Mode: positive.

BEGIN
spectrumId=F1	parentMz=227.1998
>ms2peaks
191.178 ... 100.0 (C14H23+ (2 H2O lost))
209.190 ... 98.4 (C14H25O+ (H2O lost))
227.199 ... 73.5 (C14H27O2+ precursor)
135.119 ... 36.9
139.111 ... 22.2 (C9H15O+ (C5H12O lost))
151.150 ... 19.3
95.086 ... 18.4 (C7H11+ (C7H16O2 lost))
96.092 ... 17.2
143.143 ... 16.4 (C9H19O+ (C5H8O lost))
110.106 ... 16.1
210.192 ... 15.7
111.119 ... 15.5
149.129 ... 14.9
111.079 ... 14.5 (C7H11O+ (C7H16O lost))
121.102 ... 13.5 (C9H13+ (C5H14O2 lost))
86.107 ... 13.0
141.162 ... 12.8 (C10H21+ (C4H6O2 lost))
125.098 ... 11.6
141.132 ... 11.4
171.131 ... 10.6
97.097 ... 10.1
209.158 ... 9.9
122.104 ... 9.7
140.107 ... 9.3
192.181 ... 9.3
157.122 ... 6.8 (C9H17O2+ (C5H10 lost))
143.107 ... 6.2 (C8H15O2+ (C6H12 lost))
END
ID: Tentatively delta-Tetradecalactone, CCCCCCCCCC1CCCC(=O)O1 or a related isomer (C14H26O2, [M+H]+). A better scan would help confirm this. Estimated probability 0.50. RT = 6.5 min.
Candidates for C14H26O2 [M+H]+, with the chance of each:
- delta-Tetradecalactone, CCCCCCCCCC1CCCC(=O)O1: 0.33
- gamma-Tetradecalactone, CCCCCCCCCCC1CCC(=O)O1: 0.07
- 8-heptyloxocan-2-one, CCCCCCCC1CCCCCC(=O)O1: 0.03
- something else: 0.57

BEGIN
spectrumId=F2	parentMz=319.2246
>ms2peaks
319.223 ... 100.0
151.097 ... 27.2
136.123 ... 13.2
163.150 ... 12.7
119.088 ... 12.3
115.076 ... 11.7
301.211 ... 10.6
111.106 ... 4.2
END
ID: Ion formula probably C20H31O3+. A better scan would help confirm this. RT = 6.5 min

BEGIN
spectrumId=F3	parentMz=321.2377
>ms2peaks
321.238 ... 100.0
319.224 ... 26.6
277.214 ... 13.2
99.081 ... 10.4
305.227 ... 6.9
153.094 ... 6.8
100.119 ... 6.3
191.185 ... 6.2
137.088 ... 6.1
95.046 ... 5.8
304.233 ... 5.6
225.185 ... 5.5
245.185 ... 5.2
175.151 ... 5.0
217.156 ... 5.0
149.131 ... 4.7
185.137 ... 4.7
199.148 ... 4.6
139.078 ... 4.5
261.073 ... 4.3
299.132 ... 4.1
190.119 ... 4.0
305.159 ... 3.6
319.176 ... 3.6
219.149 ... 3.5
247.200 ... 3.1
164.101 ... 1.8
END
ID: Ion formula probably C18H34NaO3+. A better scan would help confirm this. RT = 6.5 min

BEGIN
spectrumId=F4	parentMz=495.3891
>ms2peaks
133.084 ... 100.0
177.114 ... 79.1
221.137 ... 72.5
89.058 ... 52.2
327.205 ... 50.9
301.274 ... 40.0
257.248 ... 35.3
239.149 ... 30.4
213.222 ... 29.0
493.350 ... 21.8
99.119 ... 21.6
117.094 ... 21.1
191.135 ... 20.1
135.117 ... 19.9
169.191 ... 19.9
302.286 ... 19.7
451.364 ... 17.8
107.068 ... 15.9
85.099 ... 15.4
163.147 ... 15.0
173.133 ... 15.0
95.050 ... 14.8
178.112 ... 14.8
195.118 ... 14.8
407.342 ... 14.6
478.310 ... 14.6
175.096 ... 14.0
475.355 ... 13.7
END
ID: Fragments with one fitting formula: 135.117 C10H15+, 95.050 C6H7O+, 89.058 C4H9O2+. Commonly read as 89.058 (polyethylene glycol unit), though other structures fit. No confident formula. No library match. RT = 6.7 min

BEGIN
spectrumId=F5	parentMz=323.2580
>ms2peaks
277.215 ... 100.0 (C18H29O2+ (C2H6O lost))
323.257 ... 33.1 (C20H35O3+ precursor)
217.149 ... 29.7
279.234 ... 29.6
261.224 ... 17.2
139.110 ... 16.2
109.101 ... 15.8 (C8H13+)
283.264 ... 15.4
99.080 ... 14.4 (C6H11O+)
305.245 ... 13.8 (C20H33O2+ (H2O lost))
278.222 ... 12.4
164.155 ... 12.3
284.265 ... 12.3
175.150 ... 10.3
265.250 ... 8.9 (C18H33O+ (C2H2O2 lost))
107.086 ... 7.4 (C8H11+)
175.107 ... 7.4
195.137 ... 7.2 (C12H19O2+ (C8H16O lost))
181.117 ... 6.6
133.101 ... 6.4 (C10H13+ (C10H22O3 lost))
213.054 ... 6.4
135.117 ... 6.0 (C10H15+ (C10H20O3 lost))
306.254 ... 6.0
96.087 ... 5.8
213.157 ... 5.8
259.198 ... 5.7
111.083 ... 5.6
134.100 ... 5.6
END
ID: Likely formula C20H34O3 ([M+H]+, ion C20H35O3+). Estimated probability 0.75. RT = 6.4 min

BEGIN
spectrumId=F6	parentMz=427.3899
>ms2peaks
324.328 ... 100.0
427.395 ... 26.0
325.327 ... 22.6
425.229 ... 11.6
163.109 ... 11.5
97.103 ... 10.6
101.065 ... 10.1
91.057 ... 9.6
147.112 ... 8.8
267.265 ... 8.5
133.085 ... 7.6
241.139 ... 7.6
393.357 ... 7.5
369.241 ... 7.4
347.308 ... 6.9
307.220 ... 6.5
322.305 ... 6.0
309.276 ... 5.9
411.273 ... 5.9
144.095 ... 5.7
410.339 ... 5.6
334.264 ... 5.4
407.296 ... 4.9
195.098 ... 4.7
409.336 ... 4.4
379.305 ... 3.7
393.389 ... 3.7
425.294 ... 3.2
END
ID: Ion formula probably C25H51N2O3+. RT = 6.5 min

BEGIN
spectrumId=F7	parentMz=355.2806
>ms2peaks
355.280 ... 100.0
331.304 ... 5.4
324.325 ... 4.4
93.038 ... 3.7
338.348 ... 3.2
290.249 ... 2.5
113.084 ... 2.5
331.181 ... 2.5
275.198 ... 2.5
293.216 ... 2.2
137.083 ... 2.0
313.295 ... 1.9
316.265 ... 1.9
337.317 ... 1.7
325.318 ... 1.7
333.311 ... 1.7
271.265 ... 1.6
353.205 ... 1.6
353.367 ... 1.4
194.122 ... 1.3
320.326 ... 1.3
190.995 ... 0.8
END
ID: Ion formula probably C21H39O4+. A better scan would help confirm this. RT = 6.7 min

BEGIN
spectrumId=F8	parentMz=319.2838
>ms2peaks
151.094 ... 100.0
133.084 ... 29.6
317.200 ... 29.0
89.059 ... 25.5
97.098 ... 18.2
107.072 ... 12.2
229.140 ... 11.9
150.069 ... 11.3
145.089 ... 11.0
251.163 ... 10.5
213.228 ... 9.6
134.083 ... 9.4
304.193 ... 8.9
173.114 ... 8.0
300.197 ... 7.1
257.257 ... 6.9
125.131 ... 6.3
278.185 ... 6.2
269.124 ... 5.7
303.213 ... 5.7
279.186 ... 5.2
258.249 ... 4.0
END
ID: Likely formula C18H38O4 ([M+H]+, ion C18H39O4+). Much of the strong signal is not assigned to this ion. RT = 6.7 min

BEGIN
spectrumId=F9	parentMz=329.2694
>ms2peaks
311.256 ... 100.0 (C19H35O3+ (H2O lost))
219.210 ... 77.7 (C16H27+ (C3H10O4 lost))
237.220 ... 74.2 (C16H29O+ (C3H8O3 lost))
329.265 ... 40.8 (C19H37O4+ precursor)
255.230 ... 33.6 (C16H31O2+ (C3H6O2 lost))
123.116 ... 30.8 (C9H15+)
97.066 ... 24.7 (C6H9O+)
238.226 ... 23.2
312.267 ... 17.5
95.085 ... 16.6 (C7H11+)
256.254 ... 16.2
267.224 ... 14.9
181.170 ... 14.2
143.105 ... 14.0
149.128 ... 13.6
256.239 ... 12.9
147.116 ... 12.7 (C11H15+ (C8H22O4 lost))
93.068 ... 12.5
129.118 ... 12.5
327.200 ... 12.2
181.995 ... 12.0
270.251 ... 11.8
151.152 ... 10.7
171.133 ... 10.5
85.062 ... 10.0
175.151 ... 9.6
218.043 ... 9.4
199.167 ... 9.0 (C12H23O2+ (C7H14O2 lost))
END
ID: Likely formula C19H36O4 ([M+H]+, ion C19H37O4+). Estimated probability 0.71. RT = 6.7 min

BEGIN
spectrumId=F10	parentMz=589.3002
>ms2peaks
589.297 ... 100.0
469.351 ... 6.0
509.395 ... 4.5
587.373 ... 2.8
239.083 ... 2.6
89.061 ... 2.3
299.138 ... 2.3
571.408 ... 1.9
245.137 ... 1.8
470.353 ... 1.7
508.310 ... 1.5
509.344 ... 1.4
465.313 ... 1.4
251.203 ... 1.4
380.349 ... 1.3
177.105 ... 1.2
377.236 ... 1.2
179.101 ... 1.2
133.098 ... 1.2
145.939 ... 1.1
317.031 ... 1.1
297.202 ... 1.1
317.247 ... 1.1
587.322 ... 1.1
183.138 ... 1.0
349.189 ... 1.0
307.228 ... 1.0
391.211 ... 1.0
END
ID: Ion formula probably C33H41N4O6+. The call may need more than this one scan. RT = 6.6 min

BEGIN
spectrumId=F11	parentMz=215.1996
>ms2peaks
215.199 ... 100.0 (C13H27O2+ precursor)
115.076 ... 8.1
107.084 ... 7.0 (C8H11+ (C5H16O2 lost))
95.086 ... 5.9 (C7H11+ (C6H16O2 lost))
109.101 ... 5.9 (C8H13+ (C5H14O2 lost))
117.094 ... 5.9
99.079 ... 5.7 (C6H11O+ (C7H16O lost))
81.070 ... 5.0 (C6H9+ (C7H18O2 lost))
157.120 ... 3.7
121.098 ... 3.3
213.181 ... 3.2
195.170 ... 3.0
END
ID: Ion formula probably C13H27O2+. Estimated probability 0.83. RT = 6.6 min.
Candidates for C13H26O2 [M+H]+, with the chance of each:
- CAI-1, CCCCCCCCCC(=O)C(O)CC: 0.20
- something else: 0.80

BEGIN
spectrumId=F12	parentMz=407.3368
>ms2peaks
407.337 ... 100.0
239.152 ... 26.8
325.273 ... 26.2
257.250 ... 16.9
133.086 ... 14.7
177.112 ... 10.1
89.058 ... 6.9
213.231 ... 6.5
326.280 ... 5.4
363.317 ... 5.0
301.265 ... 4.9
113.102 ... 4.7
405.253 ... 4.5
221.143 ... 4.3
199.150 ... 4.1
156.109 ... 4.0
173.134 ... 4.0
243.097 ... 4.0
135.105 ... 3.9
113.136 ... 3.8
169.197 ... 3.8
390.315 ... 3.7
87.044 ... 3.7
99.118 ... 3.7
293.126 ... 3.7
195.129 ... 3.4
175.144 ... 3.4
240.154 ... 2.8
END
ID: Ion formula C22H47O6+; adduct and structure open. RT = 6.7 min

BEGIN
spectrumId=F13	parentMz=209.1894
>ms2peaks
209.189 ... 100.0 (C14H25O+ precursor)
191.179 ... 42.3 (C14H23+ (H2O lost))
192.182 ... 17.6
107.083 ... 10.5
95.085 ... 6.2 (C7H11+ (C7H14O lost))
111.078 ... 5.9
121.105 ... 5.1
113.095 ... 4.6 (C7H13O+ (C7H12 lost))
135.113 ... 3.6
149.131 ... 3.4 (C11H17+ (C3H8O lost))
191.094 ... 3.2
109.100 ... 2.1 (C8H13+ (C6H12O lost))
END
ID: Ion formula C14H25O+; adduct and structure open. A better scan would help confirm this. Estimated probability 0.98. RT = 6.5 min

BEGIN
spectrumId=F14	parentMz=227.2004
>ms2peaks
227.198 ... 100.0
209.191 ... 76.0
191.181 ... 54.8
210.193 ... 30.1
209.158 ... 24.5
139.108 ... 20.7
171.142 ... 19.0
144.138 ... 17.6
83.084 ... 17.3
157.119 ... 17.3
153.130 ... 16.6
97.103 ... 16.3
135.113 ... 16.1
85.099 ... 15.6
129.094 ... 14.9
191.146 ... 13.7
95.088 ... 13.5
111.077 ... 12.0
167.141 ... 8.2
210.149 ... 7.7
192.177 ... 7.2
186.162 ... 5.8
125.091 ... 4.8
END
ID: Ion formula C14H27O2+; adduct and structure open. A better scan would help confirm this. RT = 6.5 min

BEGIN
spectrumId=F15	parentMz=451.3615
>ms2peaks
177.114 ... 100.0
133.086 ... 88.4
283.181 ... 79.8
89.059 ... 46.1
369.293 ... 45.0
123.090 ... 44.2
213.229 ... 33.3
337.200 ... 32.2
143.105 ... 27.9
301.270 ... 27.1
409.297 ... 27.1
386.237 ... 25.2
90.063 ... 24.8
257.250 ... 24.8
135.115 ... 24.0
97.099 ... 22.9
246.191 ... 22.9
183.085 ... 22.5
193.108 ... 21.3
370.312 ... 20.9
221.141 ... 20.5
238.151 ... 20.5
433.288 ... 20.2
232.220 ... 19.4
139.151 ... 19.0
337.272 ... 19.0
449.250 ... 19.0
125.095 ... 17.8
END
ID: Likely formula C24H50O7 ([M+H]+, ion C24H51O7+). Much of the strong signal is not assigned to this ion. RT = 6.7 min

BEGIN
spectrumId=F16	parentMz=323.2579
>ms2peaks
277.216 ... 100.0 (C18H29O2+ (C2H6O lost))
217.142 ... 23.4
135.116 ... 18.2 (C10H15+ (C10H20O3 lost))
306.253 ... 15.6
175.148 ... 14.9 (C13H19+ (C7H16O3 lost))
278.216 ... 14.8
279.231 ... 14.2 (C18H31O2+ (C2H4O lost))
185.131 ... 13.5
193.154 ... 12.9
207.061 ... 12.3
97.067 ... 12.2
235.144 ... 12.1
231.171 ... 10.5
237.176 ... 10.3
111.077 ... 10.2
177.132 ... 9.9
121.103 ... 9.8
93.071 ... 9.6
92.062 ... 9.2
107.085 ... 9.0 (C8H11+)
151.112 ... 9.0 (C10H15O+ (C10H20O2 lost))
139.110 ... 8.3
221.153 ... 8.3 (C14H21O2+ (C6H14O lost))
149.132 ... 8.0 (C11H17+ (C9H18O3 lost))
159.101 ... 8.0 (C8H15O3+ (C12H20 lost))
145.105 ... 7.9
152.117 ... 7.9
297.282 ... 7.9
END
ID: Likely formula C20H34O3 ([M+H]+, ion C20H35O3+). Estimated probability 0.79. RT = 6.5 min

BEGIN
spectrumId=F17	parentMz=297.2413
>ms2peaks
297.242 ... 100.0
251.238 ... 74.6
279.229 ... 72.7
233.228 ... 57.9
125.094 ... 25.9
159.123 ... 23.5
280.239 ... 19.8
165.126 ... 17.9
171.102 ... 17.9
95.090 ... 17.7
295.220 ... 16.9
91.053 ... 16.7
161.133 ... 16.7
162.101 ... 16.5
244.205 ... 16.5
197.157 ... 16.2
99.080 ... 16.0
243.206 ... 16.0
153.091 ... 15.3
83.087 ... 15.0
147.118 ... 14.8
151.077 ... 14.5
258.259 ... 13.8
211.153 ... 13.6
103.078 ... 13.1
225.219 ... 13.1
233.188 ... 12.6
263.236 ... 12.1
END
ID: Ion formula C18H33O3+; adduct and structure open. RT = 6.5 min

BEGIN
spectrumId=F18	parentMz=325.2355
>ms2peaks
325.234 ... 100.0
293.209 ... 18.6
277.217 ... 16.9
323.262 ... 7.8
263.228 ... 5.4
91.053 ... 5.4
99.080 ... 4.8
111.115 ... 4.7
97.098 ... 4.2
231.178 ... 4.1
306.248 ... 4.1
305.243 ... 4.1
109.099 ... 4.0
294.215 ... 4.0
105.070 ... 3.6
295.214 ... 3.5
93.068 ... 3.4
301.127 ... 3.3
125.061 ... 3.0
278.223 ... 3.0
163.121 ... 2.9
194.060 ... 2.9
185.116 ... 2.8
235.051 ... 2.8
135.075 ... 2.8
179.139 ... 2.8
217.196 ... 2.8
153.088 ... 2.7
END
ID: Ion formula C19H33O4+; adduct and structure open. A better scan would help confirm this. RT = 6.5 min

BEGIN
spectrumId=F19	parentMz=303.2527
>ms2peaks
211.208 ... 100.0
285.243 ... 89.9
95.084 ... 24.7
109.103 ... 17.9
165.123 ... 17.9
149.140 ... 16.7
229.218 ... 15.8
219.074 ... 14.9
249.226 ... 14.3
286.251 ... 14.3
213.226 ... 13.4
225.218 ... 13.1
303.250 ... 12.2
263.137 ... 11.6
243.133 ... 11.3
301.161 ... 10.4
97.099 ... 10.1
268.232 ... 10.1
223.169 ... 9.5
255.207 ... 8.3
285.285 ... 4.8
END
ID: Ion formula C17H35O4+; adduct and structure open. A better scan would help confirm this. RT = 6.6 min

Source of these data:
Sample origin: Homo sapiens
Mass spectrometer: maXis
Preparation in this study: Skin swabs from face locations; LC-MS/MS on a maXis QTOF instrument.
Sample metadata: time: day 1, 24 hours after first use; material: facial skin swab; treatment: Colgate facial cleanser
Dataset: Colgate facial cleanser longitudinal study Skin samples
